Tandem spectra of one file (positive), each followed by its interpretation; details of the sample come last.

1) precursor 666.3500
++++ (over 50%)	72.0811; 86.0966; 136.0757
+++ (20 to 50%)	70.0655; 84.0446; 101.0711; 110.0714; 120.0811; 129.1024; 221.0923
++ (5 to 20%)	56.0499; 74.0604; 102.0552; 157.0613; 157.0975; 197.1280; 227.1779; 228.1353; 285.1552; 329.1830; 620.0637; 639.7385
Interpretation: Low-mass fragments fit 157.0975 C7H13N2O2+, 157.0613 C6H9N2O3+, 136.0757 C8H10NO+, 129.1024 C6H13N2O+, 120.0811 C8H10N+, 110.0714 C5H8N3+, 102.0552 C4H8NO2+, 101.0711 C4H9N2O+, 86.0966 C5H12N+, 84.0446 C4H6NO+, 74.0604 C3H8NO+, 72.0811 C4H10N+, 70.0655 C4H8N+, 56.0499 C3H6N+. Often a marker: 136.0757 (tyrosine immonium), 120.0811 (phenylalanine immonium), 110.0714 (histidine immonium); isomers are possible. Eluted at 155 s.

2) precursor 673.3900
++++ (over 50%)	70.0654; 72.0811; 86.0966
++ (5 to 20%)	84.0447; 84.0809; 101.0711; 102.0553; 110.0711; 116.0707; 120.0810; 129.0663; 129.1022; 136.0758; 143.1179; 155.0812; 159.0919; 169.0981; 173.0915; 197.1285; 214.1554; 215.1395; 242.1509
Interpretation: Low-mass fragments fit 159.0919 C10H11N2+, 143.1179 C7H15N2O+, 136.0758 C8H10NO+, 129.1022 C6H13N2O+, 129.0663 C5H9N2O2+, 120.0810 C8H10N+, 116.0707 C5H10NO2+, 110.0711 C5H8N3+, 102.0553 C4H8NO2+, 101.0711 C4H9N2O+, 86.0966 C5H12N+, 84.0809 C5H10N+, 84.0447 C4H6NO+, 72.0811 C4H10N+, 70.0654 C4H8N+. Often a marker: 136.0758 (tyrosine immonium), 86.0966 (leucine or isoleucine immonium), 70.0654 (proline immonium); isomers are possible. Eluted at 167 s.

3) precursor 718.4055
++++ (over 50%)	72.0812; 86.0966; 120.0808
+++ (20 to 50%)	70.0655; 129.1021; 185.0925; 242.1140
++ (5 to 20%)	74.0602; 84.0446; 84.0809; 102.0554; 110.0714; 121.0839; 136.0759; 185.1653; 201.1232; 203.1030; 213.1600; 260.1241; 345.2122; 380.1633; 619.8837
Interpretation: Low-mass fragments fit 136.0759 C8H10NO+, 120.0808 C8H10N+, 110.0714 C5H8N3+, 102.0554 C4H8NO2+, 86.0966 C5H12N+, 84.0809 C5H10N+, 84.0446 C4H6NO+, 74.0602 C3H8NO+, 72.0812 C4H10N+, 70.0655 C4H8N+. Often a marker: 120.0808 (phenylalanine immonium), 86.0966 (leucine or isoleucine immonium), 84.0446 (glutamate or glutamine fragment); isomers are possible. Eluted at 167 s.

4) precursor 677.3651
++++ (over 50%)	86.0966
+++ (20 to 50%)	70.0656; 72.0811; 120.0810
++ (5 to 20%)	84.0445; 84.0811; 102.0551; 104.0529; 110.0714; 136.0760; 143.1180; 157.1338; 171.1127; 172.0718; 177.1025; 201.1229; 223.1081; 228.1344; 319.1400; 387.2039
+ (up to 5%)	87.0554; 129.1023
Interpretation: Low-mass fragments fit 172.0718 C6H10N3O3+, 157.1338 C8H17N2O+, 143.1180 C7H15N2O+, 136.0760 C8H10NO+, 120.0810 C8H10N+, 110.0714 C5H8N3+, 102.0551 C4H8NO2+, 86.0966 C5H12N+, 84.0811 C5H10N+, 84.0445 C4H6NO+, 72.0811 C4H10N+, 70.0656 C4H8N+. Often a marker: 120.0810 (phenylalanine immonium), 86.0966 (leucine or isoleucine immonium), 70.0656 (proline immonium); isomers are possible. Eluted at 171 s.

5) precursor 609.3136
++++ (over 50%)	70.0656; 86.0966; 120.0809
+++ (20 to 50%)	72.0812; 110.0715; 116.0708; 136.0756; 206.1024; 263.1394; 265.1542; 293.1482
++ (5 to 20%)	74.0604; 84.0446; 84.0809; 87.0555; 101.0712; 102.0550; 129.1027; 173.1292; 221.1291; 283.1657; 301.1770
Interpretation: Likely formula C29H44N4O10 ([M+H]+, ion C29H45N4O10+). This scan alone may not settle the call. Confidence 0.82. Eluted at 177 s.
Peak formulas, by exact mass: 301.1770 = C14H25N2O5+; 283.1657 = C14H23N2O4+; 265.1542 = C14H21N2O3+; 263.1394 = C14H19N2O3+; 221.1291 = C12H17N2O2+; 206.1024 = C8H16NO5+; 173.1292 = C8H17N2O2+; 136.0756 = C8H10NO+; 129.1027 = C6H13N2O+; 120.0809 = C8H10N+; 116.0708 = C5H10NO2+; 110.0715 = C5H8N3+; 102.0550 = C4H8NO2+; 101.0712 = C4H9N2O+; 87.0555 = C3H7N2O+; 86.0966 = C5H12N+; 84.0809 = C5H10N+; 84.0446 = C4H6NO+; 74.0604 = C3H8NO+; 72.0812 = C4H10N+; 70.0656 = C4H8N+

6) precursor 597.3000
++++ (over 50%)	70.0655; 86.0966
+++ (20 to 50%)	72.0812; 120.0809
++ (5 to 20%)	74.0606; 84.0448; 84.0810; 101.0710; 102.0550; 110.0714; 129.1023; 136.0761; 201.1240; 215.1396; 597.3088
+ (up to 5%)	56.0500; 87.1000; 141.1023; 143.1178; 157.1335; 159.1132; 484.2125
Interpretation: Low-mass fragments fit 136.0761 C8H10NO+, 129.1023 C6H13N2O+, 120.0809 C8H10N+, 110.0714 C5H8N3+, 102.0550 C4H8NO2+, 101.0710 C4H9N2O+, 86.0966 C5H12N+, 84.0810 C5H10N+, 84.0448 C4H6NO+, 74.0606 C3H8NO+, 72.0812 C4H10N+, 70.0655 C4H8N+. Often a marker: 120.0809 (phenylalanine immonium), 110.0714 (histidine immonium), 86.0966 (leucine or isoleucine immonium); isomers are possible. Eluted at 178 s.

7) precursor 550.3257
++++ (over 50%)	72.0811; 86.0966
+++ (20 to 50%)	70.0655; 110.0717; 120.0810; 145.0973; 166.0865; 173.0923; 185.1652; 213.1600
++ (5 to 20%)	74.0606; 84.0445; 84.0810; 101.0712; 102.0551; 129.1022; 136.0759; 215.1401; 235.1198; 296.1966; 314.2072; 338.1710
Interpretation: Likely formula C27H43N5O7 ([M+H]+, ion C27H44N5O7+). Class: Carboxylic acids and derivatives. Confidence 0.75. Eluted at 178 s.
Peak formulas, by exact mass: 338.1710 = C16H24N3O5+; 314.2072 = C15H28N3O4+; 296.1966 = C15H26N3O3+; 235.1198 = C11H15N4O2+; 215.1401 = C10H19N2O3+; 213.1600 = C11H21N2O2+; 185.1652 = C10H21N2O+; 173.0923 = C7H13N2O3+; 166.0865 = C9H12NO2+; 145.0973 = C6H13N2O2+; 136.0759 = C8H10NO+; 129.1022 = C6H13N2O+; 120.0810 = C8H10N+; 110.0717 = C5H8N3+; 102.0551 = C4H8NO2+; 101.0712 = C4H9N2O+; 86.0966 = C5H12N+; 84.0810 = C5H10N+; 84.0445 = C4H6NO+; 74.0606 = C3H8NO+; 72.0811 = C4H10N+; 70.0655 = C4H8N+

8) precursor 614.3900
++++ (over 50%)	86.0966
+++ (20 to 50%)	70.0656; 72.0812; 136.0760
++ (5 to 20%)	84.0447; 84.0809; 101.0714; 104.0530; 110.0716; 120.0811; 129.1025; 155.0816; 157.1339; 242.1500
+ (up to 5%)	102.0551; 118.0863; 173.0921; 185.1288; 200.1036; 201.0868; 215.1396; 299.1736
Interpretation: Tentative composition C28H52N7O8+. This scan alone may not settle the call. Confidence 0.75. Eluted at 180 s.
Peak formulas, by exact mass: 242.1500 = C11H20N3O3+; 215.1396 = C10H19N2O3+; 185.1288 = C9H17N2O2+; 157.1339 = C8H17N2O+; 155.0816 = C7H11N2O2+; 136.0760 = C8H10NO+; 129.1025 = C6H13N2O+; 120.0811 = C8H10N+; 110.0716 = C5H8N3+; 102.0551 = C4H8NO2+; 101.0714 = C4H9N2O+; 86.0966 = C5H12N+; 84.0809 = C5H10N+; 84.0447 = C4H6NO+; 72.0812 = C4H10N+; 70.0656 = C4H8N+

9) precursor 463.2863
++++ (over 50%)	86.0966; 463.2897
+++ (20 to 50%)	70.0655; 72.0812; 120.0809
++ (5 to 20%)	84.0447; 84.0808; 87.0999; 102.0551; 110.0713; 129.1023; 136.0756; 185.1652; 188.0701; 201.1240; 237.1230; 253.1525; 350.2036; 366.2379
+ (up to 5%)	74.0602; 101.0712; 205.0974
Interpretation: Likely formula C22H40N4O5 ([M+Na]+, ion C22H40N4NaO5+). Confidence 0.73. Eluted at 181 s.
Peak formulas, by exact mass: 463.2897 = C22H40N4NaO5+ (precursor); 253.1525 = C11H22N2NaO3+; 237.1230 = C12H17N2O3+; 201.1240 = C9H17N2O3+; 188.0701 = C11H10NO2+; 185.1652 = C10H21N2O+; 136.0756 = C8H10NO+; 129.1023 = C6H13N2O+; 120.0809 = C8H10N+; 110.0713 = C5H8N3+; 102.0551 = C4H8NO2+; 86.0966 = C5H12N+; 84.0808 = C5H10N+; 84.0447 = C4H6NO+; 72.0812 = C4H10N+; 70.0655 = C4H8N+

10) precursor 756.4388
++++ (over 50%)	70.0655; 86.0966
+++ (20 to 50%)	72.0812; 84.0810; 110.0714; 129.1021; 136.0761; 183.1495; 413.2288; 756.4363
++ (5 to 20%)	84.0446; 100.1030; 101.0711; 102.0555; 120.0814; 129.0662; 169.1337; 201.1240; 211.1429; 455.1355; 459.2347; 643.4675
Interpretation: Likely formula C35H59N9O8 ([M+Na]+, ion C35H59N9NaO8+). This ion alone may not settle the call. Confidence 0.73. Eluted at 182 s.
Peak formulas, by exact mass: 756.4363 = C35H59N9NaO8+ (precursor); 643.4675 = C34H59N8O4+; 201.1240 = C9H17N2O3+; 183.1495 = C10H19N2O+; 169.1337 = C9H17N2O+; 136.0761 = C8H10NO+; 129.1021 = C6H13N2O+; 129.0662 = C5H9N2O2+; 120.0814 = C8H10N+; 110.0714 = C5H8N3+; 102.0555 = C4H8NO2+; 101.0711 = C4H9N2O+; 86.0966 = C5H12N+; 84.0810 = C5H10N+; 84.0446 = C4H6NO+; 72.0812 = C4H10N+; 70.0655 = C4H8N+

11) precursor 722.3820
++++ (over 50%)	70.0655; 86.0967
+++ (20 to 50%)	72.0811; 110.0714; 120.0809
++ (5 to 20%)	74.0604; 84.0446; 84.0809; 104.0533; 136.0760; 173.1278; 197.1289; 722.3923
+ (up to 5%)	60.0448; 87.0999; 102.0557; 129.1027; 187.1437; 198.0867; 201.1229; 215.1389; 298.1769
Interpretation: Low-mass fragments fit 136.0760 C8H10NO+, 120.0809 C8H10N+, 110.0714 C5H8N3+, 86.0967 C5H12N+, 84.0809 C5H10N+, 84.0446 C4H6NO+, 74.0604 C3H8NO+, 72.0811 C4H10N+, 70.0655 C4H8N+. Often a marker: 120.0809 (phenylalanine immonium), 110.0714 (histidine immonium), 86.0967 (leucine or isoleucine immonium); isomers are possible. Tentative formulas, best first: C31H56N5O14+ 0.09. Eluted at 197 s.

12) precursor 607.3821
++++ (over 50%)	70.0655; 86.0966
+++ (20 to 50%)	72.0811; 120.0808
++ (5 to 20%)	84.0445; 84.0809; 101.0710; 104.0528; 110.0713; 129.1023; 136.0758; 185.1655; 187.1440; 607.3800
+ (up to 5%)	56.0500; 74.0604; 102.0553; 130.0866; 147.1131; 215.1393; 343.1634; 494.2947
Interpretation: Likely formula C28H52N6O7 ([M+Na]+, ion C28H52N6NaO7+). Class: Carboxylic acids and derivatives. This ion alone may not settle the call. Confidence 0.87. Eluted at 202 s.
Peak formulas, by exact mass: 607.3800 = C28H52N6NaO7+ (precursor); 494.2947 = C22H41N5NaO6+; 215.1393 = C10H19N2O3+; 187.1440 = C9H19N2O2+; 185.1655 = C10H21N2O+; 147.1131 = C6H15N2O2+; 136.0758 = C8H10NO+; 130.0866 = C6H12NO2+; 129.1023 = C6H13N2O+; 120.0808 = C8H10N+; 110.0713 = C5H8N3+; 102.0553 = C4H8NO2+; 101.0710 = C4H9N2O+; 86.0966 = C5H12N+; 84.0809 = C5H10N+; 84.0445 = C4H6NO+; 72.0811 = C4H10N+; 70.0655 = C4H8N+

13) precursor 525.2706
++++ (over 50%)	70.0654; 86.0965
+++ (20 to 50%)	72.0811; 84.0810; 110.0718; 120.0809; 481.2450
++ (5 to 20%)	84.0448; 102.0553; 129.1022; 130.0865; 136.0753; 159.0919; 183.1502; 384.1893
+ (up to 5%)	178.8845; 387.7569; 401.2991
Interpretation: Tentative composition C26H38N4NaO6+. Confidence 0.65. Eluted at 215 s.
Peak formulas, by exact mass: 384.1893 = C19H27N3NaO4+; 183.1502 = C10H19N2O+; 159.0919 = C10H11N2+; 136.0753 = C8H10NO+; 130.0865 = C6H12NO2+; 129.1022 = C6H13N2O+; 120.0809 = C8H10N+; 110.0718 = C5H8N3+; 102.0553 = C4H8NO2+; 86.0965 = C5H12N+; 84.0810 = C5H10N+; 84.0448 = C4H6NO+; 72.0811 = C4H10N+; 70.0654 = C4H8N+

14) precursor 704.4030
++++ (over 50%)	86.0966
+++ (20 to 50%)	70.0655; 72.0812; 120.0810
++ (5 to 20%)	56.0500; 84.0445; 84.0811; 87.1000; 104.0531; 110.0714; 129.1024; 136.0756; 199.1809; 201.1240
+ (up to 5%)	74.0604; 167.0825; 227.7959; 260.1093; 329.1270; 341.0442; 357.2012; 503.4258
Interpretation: Low-mass fragments fit 136.0756 C8H10NO+, 129.1024 C6H13N2O+, 120.0810 C8H10N+, 110.0714 C5H8N3+, 86.0966 C5H12N+, 84.0811 C5H10N+, 84.0445 C4H6NO+, 72.0812 C4H10N+, 70.0655 C4H8N+, 56.0500 C3H6N+. Often a marker: 136.0756 (tyrosine immonium), 120.0810 (phenylalanine immonium), 86.0966 (leucine or isoleucine immonium); isomers are possible. Eluted at 218 s.

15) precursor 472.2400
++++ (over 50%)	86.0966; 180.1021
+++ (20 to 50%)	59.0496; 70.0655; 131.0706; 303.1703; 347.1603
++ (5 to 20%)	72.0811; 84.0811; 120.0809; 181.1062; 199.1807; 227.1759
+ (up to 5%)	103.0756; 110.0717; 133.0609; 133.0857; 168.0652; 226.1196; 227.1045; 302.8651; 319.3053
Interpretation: Low-mass fragments fit 131.0706 C6H11O3+, 120.0809 C8H10N+, 86.0966 C5H12N+, 84.0811 C5H10N+, 72.0811 C4H10N+, 70.0655 C4H8N+, 59.0496 C3H7O+. Often a marker: 86.0966 (leucine or isoleucine immonium), 70.0655 (proline immonium); isomers are possible. Eluted at 224 s.

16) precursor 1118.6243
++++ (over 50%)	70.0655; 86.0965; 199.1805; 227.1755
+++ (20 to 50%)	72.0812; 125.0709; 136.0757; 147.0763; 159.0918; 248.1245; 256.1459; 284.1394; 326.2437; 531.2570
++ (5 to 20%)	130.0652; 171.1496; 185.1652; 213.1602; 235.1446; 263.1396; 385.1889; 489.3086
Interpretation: Tentative composition C56H84N11O13+. Class: Polypeptides. Confidence 0.77. Eluted at 225 s.
Peak formulas, by exact mass: 326.2437 = C17H32N3O3+; 284.1394 = C16H18N3O2+; 263.1396 = C14H19N2O3+; 256.1459 = C17H20O2+•; 248.1245 = C9H18N3O5+; 235.1446 = C13H19N2O2+; 227.1755 = C12H23N2O2+; 213.1602 = C11H21N2O2+; 199.1805 = C11H23N2O+; 185.1652 = C10H21N2O+; 171.1496 = C9H19N2O+; 159.0918 = C10H11N2+; 147.0763 = C5H11N2O3+; 136.0757 = C8H10NO+; 130.0652 = C9H8N+; 125.0709 = C6H9N2O+; 86.0965 = C5H12N+; 72.0812 = C4H10N+; 70.0655 = C4H8N+

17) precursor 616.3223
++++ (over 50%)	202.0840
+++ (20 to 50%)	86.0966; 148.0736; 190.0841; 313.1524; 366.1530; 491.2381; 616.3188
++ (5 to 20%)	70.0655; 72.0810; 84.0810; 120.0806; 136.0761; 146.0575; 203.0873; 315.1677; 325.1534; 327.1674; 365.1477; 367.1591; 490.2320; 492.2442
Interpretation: Low-mass fragments fit 136.0761 C8H10NO+, 120.0806 C8H10N+, 86.0966 C5H12N+, 84.0810 C5H10N+, 72.0810 C4H10N+, 70.0655 C4H8N+. Often a marker: 120.0806 (phenylalanine immonium), 86.0966 (leucine or isoleucine immonium), 70.0655 (proline immonium); isomers are possible. Eluted at 225 s.

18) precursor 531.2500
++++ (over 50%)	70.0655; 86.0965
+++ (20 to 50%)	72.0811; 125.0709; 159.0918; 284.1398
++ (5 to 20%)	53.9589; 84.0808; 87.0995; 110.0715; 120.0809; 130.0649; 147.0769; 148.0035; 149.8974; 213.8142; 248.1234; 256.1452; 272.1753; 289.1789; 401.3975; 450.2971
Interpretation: Low-mass fragments fit 159.0918 C10H11N2+, 147.0769 C5H11N2O3+, 130.0649 C9H8N+, 125.0709 C6H9N2O+, 120.0809 C8H10N+, 110.0715 C5H8N3+, 86.0965 C5H12N+, 84.0808 C5H10N+, 72.0811 C4H10N+, 70.0655 C4H8N+. Often a marker: 159.0918 (tryptophan immonium), 120.0809 (phenylalanine immonium), 86.0965 (leucine or isoleucine immonium); isomers are possible. Tentative formulas, best first: C19H39N4O13+ 0.16. Eluted at 227 s.

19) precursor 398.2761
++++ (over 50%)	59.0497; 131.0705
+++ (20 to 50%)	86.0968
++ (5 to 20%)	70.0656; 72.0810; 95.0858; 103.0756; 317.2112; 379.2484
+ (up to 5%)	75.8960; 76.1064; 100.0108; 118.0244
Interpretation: Tentative composition C18H40NO8+. This scan alone may not settle the call. Confidence 0.75. Eluted at 227 s.
Peak formulas, by exact mass: 131.0705 = C6H11O3+; 103.0756 = C5H11O2+; 95.0858 = C7H11+; 59.0497 = C3H7O+

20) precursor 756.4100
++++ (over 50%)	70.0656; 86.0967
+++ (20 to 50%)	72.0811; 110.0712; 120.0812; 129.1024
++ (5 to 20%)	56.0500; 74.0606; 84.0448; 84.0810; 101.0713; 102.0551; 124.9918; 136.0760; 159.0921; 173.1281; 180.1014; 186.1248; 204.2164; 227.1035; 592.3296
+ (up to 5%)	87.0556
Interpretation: Low-mass fragments fit 159.0921 C10H11N2+, 136.0760 C8H10NO+, 129.1024 C6H13N2O+, 120.0812 C8H10N+, 110.0712 C5H8N3+, 102.0551 C4H8NO2+, 101.0713 C4H9N2O+, 86.0967 C5H12N+, 84.0810 C5H10N+, 84.0448 C4H6NO+, 74.0606 C3H8NO+, 72.0811 C4H10N+, 70.0656 C4H8N+, 56.0500 C3H6N+. Often a marker: 136.0760 (tyrosine immonium), 120.0812 (phenylalanine immonium), 110.0712 (histidine immonium); isomers are possible. Eluted at 228 s.

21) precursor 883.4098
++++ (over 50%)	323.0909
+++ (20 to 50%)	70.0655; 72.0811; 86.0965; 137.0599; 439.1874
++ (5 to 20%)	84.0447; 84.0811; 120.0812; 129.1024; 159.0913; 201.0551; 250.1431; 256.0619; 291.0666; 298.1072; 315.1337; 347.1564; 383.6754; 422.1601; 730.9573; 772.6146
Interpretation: Low-mass fragments fit 159.0913 C10H11N2+, 129.1024 C6H13N2O+, 120.0812 C8H10N+, 86.0965 C5H12N+, 84.0811 C5H10N+, 84.0447 C4H6NO+, 72.0811 C4H10N+, 70.0655 C4H8N+. Often a marker: 86.0965 (leucine or isoleucine immonium), 70.0655 (proline immonium); isomers are possible. Eluted at 232 s.

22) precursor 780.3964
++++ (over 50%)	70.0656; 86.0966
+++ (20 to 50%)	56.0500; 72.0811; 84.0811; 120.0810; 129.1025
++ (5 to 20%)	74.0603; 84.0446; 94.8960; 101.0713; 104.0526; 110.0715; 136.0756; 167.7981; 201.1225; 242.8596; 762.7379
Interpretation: Low-mass fragments fit 136.0756 C8H10NO+, 129.1025 C6H13N2O+, 120.0810 C8H10N+, 110.0715 C5H8N3+, 101.0713 C4H9N2O+, 86.0966 C5H12N+, 84.0811 C5H10N+, 84.0446 C4H6NO+, 74.0603 C3H8NO+, 72.0811 C4H10N+, 70.0656 C4H8N+, 56.0500 C3H6N+. Often a marker: 120.0810 (phenylalanine immonium), 86.0966 (leucine or isoleucine immonium), 84.0811 (lysine or pipecolate immonium); isomers are possible. Eluted at 248 s.

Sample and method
Organism: Mus musculus
Instrument: Q Exactive
Run details: method: reverse phase C18, positive ESI, Q Exactive; extract: methanol-water (1:1); material: caecum
Study: ABX 3D Mouse Plates 1-16
